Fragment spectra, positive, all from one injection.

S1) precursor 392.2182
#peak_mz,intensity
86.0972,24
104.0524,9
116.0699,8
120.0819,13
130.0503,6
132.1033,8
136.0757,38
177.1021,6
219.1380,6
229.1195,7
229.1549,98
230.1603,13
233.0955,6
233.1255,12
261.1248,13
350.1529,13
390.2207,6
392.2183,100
Tentatively Tyr-Pro-Ile, CCC(C)C(NC(=O)C1CCCN1C(=O)C(N)Cc1ccc(O)cc1)C(=O)O or a related isomer (C20H29N3O5, [M+H]+). Confidence 0.51. It comes off at 2.5 min.
Fragment ions: 86.0972 = C5H12N+; 116.0699 = C5H10NO2+; 120.0819 = C8H10N+; 130.0503 = C5H8NO3+; 132.1033 = C6H14NO2+; 136.0757 = C8H10NO+; 177.1021 = C10H13N2O+; 219.1380 = C14H19O2+; 229.1195 = C10H17N2O4+; 229.1549 = C11H21N2O3+; 233.0955 = C17H13O+; 392.2183 = precursor
Chance of each structure for C20H29N3O5 [M+H]+: Tyr-Pro-Ile, CCC(C)C(NC(=O)C1CCCN1C(=O)C(N)Cc1ccc(O)cc1)C(=O)O, p=0.07; Tyr-Pro-Leu, CC(C)CC(NC(=O)C1CCCN1C(=O)C(N)Cc1ccc(O)cc1)C(=O)O, p=0.04; other, p=0.89

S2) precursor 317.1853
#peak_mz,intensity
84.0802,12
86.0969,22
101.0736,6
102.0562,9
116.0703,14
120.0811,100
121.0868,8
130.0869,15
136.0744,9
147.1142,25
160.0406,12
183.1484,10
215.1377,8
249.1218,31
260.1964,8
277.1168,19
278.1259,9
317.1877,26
Ion formula probably C13H25N4O5+. This spectrum alone may not be enough to confirm it. Confidence 0.55. It comes off at 2.5 min.
Fragment ions: 84.0802 = C5H10N+; 86.0969 = C5H12N+; 102.0562 = C4H8NO2+; 116.0703 = C5H10NO2+; 120.0811 = C8H10N+; 130.0869 = C6H12NO2+; 147.1142 = C6H15N2O2+; 160.0406 = C9H6NO2+; 183.1484 = C10H19N2O+; 215.1377 = C10H19N2O3+
Chance of each structure for C13H24N4O5 [M+H]+: Gln-Ala-Val, CC(NC(=O)C(N)CCC(N)=O)C(=O)NC(C(=O)O)C(C)C, p=0.30; other, p=0.70

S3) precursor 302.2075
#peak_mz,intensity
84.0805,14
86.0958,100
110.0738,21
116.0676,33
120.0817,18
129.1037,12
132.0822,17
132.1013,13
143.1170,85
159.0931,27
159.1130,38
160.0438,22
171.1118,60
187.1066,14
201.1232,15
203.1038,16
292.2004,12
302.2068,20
C14H28N3O4+; most likely C14H27N3O4 as [M+H]+. No structure assigned. This scan alone may not settle the call. Confidence 0.73. It comes off at 2.6 min.
Fragment ions: 84.0805 = C5H10N+; 86.0958 = C5H12N+; 120.0817 = C8H10N+; 129.1037 = C6H13N2O+; 132.0822 = C9H10N+; 132.1013 = C6H14NO2+; 143.1170 = C7H15N2O+; 159.0931 = C10H11N2+; 159.1130 = C7H15N2O2+; 171.1118 = C8H15N2O2+; 187.1066 = C8H15N2O3+; 201.1232 = C9H17N2O3+; 203.1038 = C8H15N2O4+ (C6H13N lost); 302.2068 = precursor
Chance of each structure for C14H27N3O4 [M+H]+: Gly-Ile-Ile, CCC(C)C(NC(=O)C(NC(=O)CN)C(C)CC)C(=O)O, p=0.06; Gly-Ile-Leu, CCC(C)C(NC(=O)CN)C(=O)NC(CC(C)C)C(=O)O, p=0.06; Gly-Leu-Ile, CCC(C)C(NC(=O)C(CC(C)C)NC(=O)CN)C(=O)O, p=0.05; Gly-Leu-Leu, CC(C)CC(NC(=O)C(CC(C)C)NC(=O)CN)C(=O)O, p=0.03; Ala-Val-Leu, CC(C)CC(NC(=O)C(NC(=O)C(C)N)C(C)C)C(=O)O, p=0.03; other, p=0.77

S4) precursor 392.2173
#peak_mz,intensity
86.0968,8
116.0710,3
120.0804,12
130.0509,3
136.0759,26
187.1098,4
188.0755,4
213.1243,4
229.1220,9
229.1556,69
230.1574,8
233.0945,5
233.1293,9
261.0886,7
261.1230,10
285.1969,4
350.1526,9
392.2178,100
Tentatively Tyr-Ile-Pro, CCC(C)C(NC(=O)C(N)Cc1ccc(O)cc1)C(=O)N1CCCC1C(=O)O or a related isomer (C20H29N3O5, [M+H]+). Confidence 0.50. It comes off at 2.6 min.
Fragment ions: 86.0968 = C5H12N+; 116.0710 = C5H10NO2+; 120.0804 = C8H10N+; 130.0509 = C5H8NO3+; 136.0759 = C8H10NO+; 213.1243 = C10H17N2O3+; 229.1220 = C15H17O2+; 229.1556 = C11H21N2O3+; 233.1293 = C13H17N2O2+; 261.0886 = C13H13N2O4+; 261.1230 = C14H17N2O3+; 285.1969 = C18H25N2O+; 392.2178 = precursor
Chance of each structure for C20H29N3O5 [M+H]+: Tyr-Ile-Pro, CCC(C)C(NC(=O)C(N)Cc1ccc(O)cc1)C(=O)N1CCCC1C(=O)O, p=0.07; Tyr-Leu-Pro, CC(C)CC(NC(=O)C(N)Cc1ccc(O)cc1)C(=O)N1CCCC1C(=O)O, p=0.07; Tyr-Pro-Ile, CCC(C)C(NC(=O)C1CCCN1C(=O)C(N)Cc1ccc(O)cc1)C(=O)O, p=0.03; other, p=0.83

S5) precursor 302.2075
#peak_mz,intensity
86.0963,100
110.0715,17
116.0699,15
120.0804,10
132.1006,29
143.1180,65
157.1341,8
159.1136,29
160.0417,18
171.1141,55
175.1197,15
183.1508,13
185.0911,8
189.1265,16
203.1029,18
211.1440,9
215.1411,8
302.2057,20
C14H28N3O4+; most likely C14H27N3O4 as [M+H]+. No structure assigned. This scan alone may not settle the call. Confidence 0.70. It comes off at 2.6 min.
Fragment ions: 86.0963 = C5H12N+; 110.0715 = C5H8N3+; 116.0699 = C5H10NO2+; 120.0804 = C8H10N+; 132.1006 = C6H14NO2+; 143.1180 = C7H15N2O+; 157.1341 = C8H17N2O+; 159.1136 = C7H15N2O2+; 171.1141 = C8H15N2O2+; 183.1508 = C10H19N2O+; 185.0911 = C8H13N2O3+; 189.1265 = C13H17O+; 203.1029 = C8H15N2O4+ (C6H13N lost); 211.1440 = C11H19N2O2+ (C3H9NO2 lost); 302.2057 = precursor
Chance of each structure for C14H27N3O4 [M+H]+: CC(C)CC(N)C(=O)NCC(=O)NC(CC(C)C)C(=O)O, p=0.05; Gly-Leu-Leu, CC(C)CC(NC(=O)C(CC(C)C)NC(=O)CN)C(=O)O, p=0.04; Gly-Leu-Ile, CCC(C)C(NC(=O)C(CC(C)C)NC(=O)CN)C(=O)O, p=0.04; Gly-Ile-Leu, CCC(C)C(NC(=O)CN)C(=O)NC(CC(C)C)C(=O)O, p=0.03; other, p=0.84

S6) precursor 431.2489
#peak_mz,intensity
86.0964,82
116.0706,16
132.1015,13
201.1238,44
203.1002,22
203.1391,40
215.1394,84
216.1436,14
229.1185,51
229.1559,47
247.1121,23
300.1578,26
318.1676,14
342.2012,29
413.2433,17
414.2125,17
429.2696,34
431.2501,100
C19H35N4O7+; most likely C19H34N4O7 as [M+H]+. No structure assigned. This scan alone may not settle the call. Confidence 0.92. It comes off at 2.6 min.
Fragment ions: 86.0964 = C5H12N+; 116.0706 = C5H10NO2+; 132.1015 = C6H14NO2+; 201.1238 = C9H17N2O3+; 203.1391 = C9H19N2O3+; 215.1394 = C10H19N2O3+; 229.1185 = C10H17N2O4+; 229.1559 = C11H21N2O3+; 342.2012 = C16H28N3O5+ (C3H7NO2 lost); 413.2433 = C19H33N4O6+ (H2O lost); 431.2501 = precursor

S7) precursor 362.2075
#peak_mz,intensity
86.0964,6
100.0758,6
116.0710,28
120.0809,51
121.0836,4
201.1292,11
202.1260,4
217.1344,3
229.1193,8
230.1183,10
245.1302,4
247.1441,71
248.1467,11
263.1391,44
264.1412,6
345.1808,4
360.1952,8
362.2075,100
Tentatively Val-Phe-Pro, CC(C)C(N)C(=O)NC(Cc1ccccc1)C(=O)N1CCCC1C(=O)O or a related isomer (C19H27N3O4, [M+H]+). Confidence 0.51. It comes off at 2.6 min.
Fragment ions: 86.0964 = C5H12N+; 100.0758 = C5H10NO+; 116.0710 = C5H10NO2+; 120.0809 = C8H10N+; 201.1292 = C14H17O+; 217.1344 = C13H17N2O+; 229.1193 = C10H17N2O4+; 230.1183 = C14H16NO2+; 245.1302 = C14H17N2O2+; 247.1441 = C14H19N2O2+; 263.1391 = C14H19N2O3+ (C5H9NO lost); 345.1808 = C19H25N2O4+ (NH3 lost); 362.2075 = precursor

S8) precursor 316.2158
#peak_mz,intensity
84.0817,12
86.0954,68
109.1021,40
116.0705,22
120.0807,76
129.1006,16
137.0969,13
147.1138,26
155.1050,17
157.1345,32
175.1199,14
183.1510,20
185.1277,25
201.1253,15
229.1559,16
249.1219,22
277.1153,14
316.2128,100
By mass alone: 116.0705 C5H10NO2+, 109.1021 C8H13+, 86.0954 C5H12N+, 84.0817 C5H10N+. It comes off at 2.7 min.

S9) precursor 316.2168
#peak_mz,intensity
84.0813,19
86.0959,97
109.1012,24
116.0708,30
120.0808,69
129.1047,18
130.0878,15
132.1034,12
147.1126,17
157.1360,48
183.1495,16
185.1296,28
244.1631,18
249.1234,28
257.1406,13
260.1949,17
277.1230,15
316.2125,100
By mass alone: 132.1034 C6H14NO2+, 130.0878 C6H12NO2+, 116.0708 C5H10NO2+, 86.0959 C5H12N+, 84.0813 C5H10N+. It comes off at 2.7 min.

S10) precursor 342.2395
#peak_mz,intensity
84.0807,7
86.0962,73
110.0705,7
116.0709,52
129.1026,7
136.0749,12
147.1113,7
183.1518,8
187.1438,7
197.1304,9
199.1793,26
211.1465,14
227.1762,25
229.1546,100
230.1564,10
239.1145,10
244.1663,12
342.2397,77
Tentatively Ile-Leu-Pro, CCC(C)C(N)C(=O)NC(CC(C)C)C(=O)N1CCCC1C(=O)O or a related isomer (C17H31N3O4, [M+H]+). Confidence 0.50. It comes off at 2.7 min.
Fragment ions: 84.0807 = C5H10N+; 86.0962 = C5H12N+; 110.0705 = C5H8N3+; 116.0709 = C5H10NO2+; 129.1026 = C6H13N2O+; 136.0749 = C8H10NO+; 147.1113 = C6H15N2O2+; 187.1438 = C9H19N2O2+; 199.1793 = C11H23N2O+; 211.1465 = C16H19+; 227.1762 = C12H23N2O2+; 229.1546 = C11H21N2O3+; 244.1663 = C11H22N3O3+ (C6H10O lost); 342.2397 = precursor

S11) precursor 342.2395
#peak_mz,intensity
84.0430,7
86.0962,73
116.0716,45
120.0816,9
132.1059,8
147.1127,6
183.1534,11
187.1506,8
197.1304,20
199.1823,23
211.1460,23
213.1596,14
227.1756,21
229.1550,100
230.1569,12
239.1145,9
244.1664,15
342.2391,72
Tentatively Ile-Leu-Pro, CCC(C)C(N)C(=O)NC(CC(C)C)C(=O)N1CCCC1C(=O)O or a related isomer (C17H31N3O4, [M+H]+). Confidence 0.50. It comes off at 2.7 min.
Fragment ions: 84.0430 = C4H6NO+; 86.0962 = C5H12N+; 116.0716 = C5H10NO2+; 120.0816 = C8H10N+; 147.1127 = C6H15N2O2+; 199.1823 = C11H23N2O+; 213.1596 = C11H21N2O2+; 227.1756 = C12H23N2O2+; 229.1550 = C11H21N2O3+; 244.1664 = C11H22N3O3+ (C6H10O lost); 342.2391 = precursor

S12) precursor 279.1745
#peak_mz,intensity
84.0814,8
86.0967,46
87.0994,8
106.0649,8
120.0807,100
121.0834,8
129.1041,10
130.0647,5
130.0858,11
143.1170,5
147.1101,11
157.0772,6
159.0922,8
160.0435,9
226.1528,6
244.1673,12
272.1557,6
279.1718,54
By mass alone: 86.0967 C5H12N+, 84.0814 C5H10N+. It comes off at 2.7 min.

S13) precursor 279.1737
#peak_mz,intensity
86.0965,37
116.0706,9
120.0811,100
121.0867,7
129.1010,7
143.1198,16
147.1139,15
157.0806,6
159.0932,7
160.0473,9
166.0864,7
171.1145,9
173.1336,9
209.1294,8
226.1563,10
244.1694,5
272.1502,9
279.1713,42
Ion formula probably C15H23N2O3+. Confidence 0.69. It comes off at 2.7 min.
Fragment ions: 86.0965 = C5H12N+; 116.0706 = C5H10NO2+; 120.0811 = C8H10N+; 129.1010 = C6H13N2O+; 147.1139 = C6H15N2O2+; 159.0932 = C10H11N2+; 166.0864 = C9H12NO2+; 171.1145 = C8H15N2O2+; 173.1336 = C13H17+; 209.1294 = C11H17N2O2+ (C4H6O lost); 279.1713 = precursor

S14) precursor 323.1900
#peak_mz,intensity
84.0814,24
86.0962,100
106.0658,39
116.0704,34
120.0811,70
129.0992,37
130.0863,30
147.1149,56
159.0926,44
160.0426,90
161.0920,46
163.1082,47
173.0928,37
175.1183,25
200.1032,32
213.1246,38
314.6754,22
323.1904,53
By mass alone: 120.0811 C8H10N+, 116.0704 C5H10NO2+, 86.0962 C5H12N+, 84.0814 C5H10N+. It comes off at 2.8 min.

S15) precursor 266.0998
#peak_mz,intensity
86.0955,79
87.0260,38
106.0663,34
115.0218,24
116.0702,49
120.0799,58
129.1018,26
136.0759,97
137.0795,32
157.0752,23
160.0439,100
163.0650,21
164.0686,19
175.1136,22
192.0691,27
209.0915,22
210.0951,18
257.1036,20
Ion formula probably C11H17NNaO5+. This ion alone may not settle the call. Some main peaks are unassigned, so the spectrum may be mixed. It comes off at 2.8 min.

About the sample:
Sample origin: Mus musculus
Mass spectrometer: maXis
Sample metadata: antibiotics: ampicillin, vancomycin, neomycin, metronidazole; strain: C57Bl/6; genotype: Cd8a knockout; material: feces; method: reverse phase C18, ESI positive, maXis Impact HD; health: NASH, obesity, HCC,CD8KO, ABX; time: 11 months; treatment: high-fat diet; extract: ethanol-water (9:1)
Project: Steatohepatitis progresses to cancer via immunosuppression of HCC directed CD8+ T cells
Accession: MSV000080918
